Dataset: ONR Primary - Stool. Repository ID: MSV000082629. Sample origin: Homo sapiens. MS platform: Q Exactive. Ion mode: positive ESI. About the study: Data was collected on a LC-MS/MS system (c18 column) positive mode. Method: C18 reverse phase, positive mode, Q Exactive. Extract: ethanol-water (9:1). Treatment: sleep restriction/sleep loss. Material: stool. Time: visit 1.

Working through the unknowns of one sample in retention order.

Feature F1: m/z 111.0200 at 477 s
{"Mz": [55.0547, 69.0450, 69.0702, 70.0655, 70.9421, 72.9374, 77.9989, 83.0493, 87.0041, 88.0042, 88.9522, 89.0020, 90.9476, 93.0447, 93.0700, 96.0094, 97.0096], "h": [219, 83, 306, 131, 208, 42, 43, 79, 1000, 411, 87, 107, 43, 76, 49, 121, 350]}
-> Unassigned.

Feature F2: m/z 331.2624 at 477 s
{"Mz": [55.0549, 67.0545, 79.0544, 81.0700, 83.0853, 89.9875, 91.0541, 93.0698, 95.0858, 99.0445, 105.0698, 107.0856, 109.1011, 119.0859, 121.1012, 123.1166, 133.1010, 135.1166, 147.1169, 149.1326, 159.1173, 161.1325, 173.1330, 175.1479, 189.1634, 203.1794, 209.7808, 221.1548, 261.1825, 289.2143, 289.3290, 295.2398, 313.2502, 331.2627], "h": [28, 123, 32, 207, 29, 32, 64, 124, 289, 31, 122, 133, 193, 120, 145, 61, 205, 47, 142, 32, 52, 214, 44, 148, 59, 122, 32, 34, 43, 34, 31, 36, 33, 1000], "ann": ["C4H7+", "C5H7+", "C6H7+", "C6H9+", "C6H11+", "", "C7H7+", "C7H9+", "C7H11+", "C5H7O2+", "C8H9+", "C8H11+", "C8H13+", "C9H11+", "C9H13+", "C9H15+", "C10H13+ loss of C12H22O2", "C10H15+ loss of C12H20O2", "C11H15+ loss of C11H20O2", "C11H17+ loss of C11H18O2", "C12H15+ loss of C10H20O2", "C12H17+ loss of C10H18O2", "C13H17+ loss of C9H18O2", "C13H19+ loss of C9H16O2", "C14H21+ loss of C8H14O2", "C15H23+ loss of C7H12O2", "", "", "", "", "", "", "", "C22H35O2+ (precursor)"]}
-> Tentatively the lipid FA 22:4;O (C22H36O3, [M+H-H2O]+).

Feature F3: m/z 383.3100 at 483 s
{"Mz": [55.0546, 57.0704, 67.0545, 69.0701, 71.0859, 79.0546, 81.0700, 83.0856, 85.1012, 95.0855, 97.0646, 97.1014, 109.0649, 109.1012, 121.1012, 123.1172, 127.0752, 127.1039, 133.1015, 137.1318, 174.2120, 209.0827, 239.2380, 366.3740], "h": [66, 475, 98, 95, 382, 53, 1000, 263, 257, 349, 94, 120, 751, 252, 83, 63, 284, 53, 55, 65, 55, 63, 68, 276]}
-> Fragments with one fitting formula: 137.1318 C10H17+, 133.1015 C10H13+, 127.0752 C7H11O2+, 123.1172 C9H15+, 121.1012 C9H13+, 109.1012 C8H13+, 109.0649 C7H9O+, 97.1014 C7H13+, 97.0646 C6H9O+, 95.0855 C7H11+, 85.1012 C6H13+, 83.0856 C6H11+, 81.0700 C6H9+, 79.0546 C6H7+, 71.0859 C5H11+, 69.0701 C5H9+, 67.0545 C5H7+, 57.0704 C4H9+, 55.0546 C4H7+.
